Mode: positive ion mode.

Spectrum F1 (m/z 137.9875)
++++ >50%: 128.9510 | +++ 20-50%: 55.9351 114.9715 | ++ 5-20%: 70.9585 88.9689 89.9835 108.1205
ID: Reads as inorganic or metal-containing ion. Confidence 0.80. It comes off at 0.1 min.

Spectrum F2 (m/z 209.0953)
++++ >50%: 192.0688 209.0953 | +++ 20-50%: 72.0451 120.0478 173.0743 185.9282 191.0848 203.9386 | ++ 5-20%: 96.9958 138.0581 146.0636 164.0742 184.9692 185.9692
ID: Losses from the precursor: NH3 to 192.0688, H2O to 191.0848, 2 H2O to 173.0743. By mass alone: 72.0451 C3H6NO+. No confident formula. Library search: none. It comes off at 0.2 min.

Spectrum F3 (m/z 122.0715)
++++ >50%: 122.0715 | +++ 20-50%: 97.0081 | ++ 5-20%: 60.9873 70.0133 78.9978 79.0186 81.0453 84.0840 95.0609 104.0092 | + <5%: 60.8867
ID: Tentative composition C6H8N3+. This spectrum alone may not be enough to confirm it. It comes off at 0.2 min.

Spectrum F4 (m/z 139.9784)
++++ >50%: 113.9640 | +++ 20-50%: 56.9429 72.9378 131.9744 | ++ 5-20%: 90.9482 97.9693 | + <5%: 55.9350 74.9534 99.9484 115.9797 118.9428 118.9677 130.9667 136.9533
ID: Reads as inorganic or metal-containing ion. Confidence 0.80. It comes off at 0.2 min.

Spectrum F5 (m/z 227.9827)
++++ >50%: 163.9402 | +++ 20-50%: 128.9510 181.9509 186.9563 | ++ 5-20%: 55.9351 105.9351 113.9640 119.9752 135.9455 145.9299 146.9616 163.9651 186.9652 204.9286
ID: Reads as inorganic or metal-containing ion. Confidence 0.80. It comes off at 0.2 min.

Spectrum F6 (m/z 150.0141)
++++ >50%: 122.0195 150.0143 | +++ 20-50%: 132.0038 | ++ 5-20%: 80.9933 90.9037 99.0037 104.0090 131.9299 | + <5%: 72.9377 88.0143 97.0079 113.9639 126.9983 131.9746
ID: Losses from the precursor: H2O to 132.0038, CO to 122.0195, CH2O2 to 104.0090. No confident formula. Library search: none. It comes off at 0.3 min.

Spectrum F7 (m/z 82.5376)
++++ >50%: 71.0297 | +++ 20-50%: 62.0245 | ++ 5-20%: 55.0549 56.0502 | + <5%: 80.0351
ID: No confident formula. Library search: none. It comes off at 0.5 min.

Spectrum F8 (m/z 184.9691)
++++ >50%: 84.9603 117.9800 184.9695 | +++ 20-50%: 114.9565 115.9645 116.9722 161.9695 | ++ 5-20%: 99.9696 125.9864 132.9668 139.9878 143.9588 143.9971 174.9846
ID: Reads as inorganic or metal-containing ion. Confidence 0.80. It comes off at 0.5 min.

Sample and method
Acquired on: Q Exactive
Run type: blank
Method: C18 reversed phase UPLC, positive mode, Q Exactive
Dataset: Massive Cotton pos gutcontent faeces
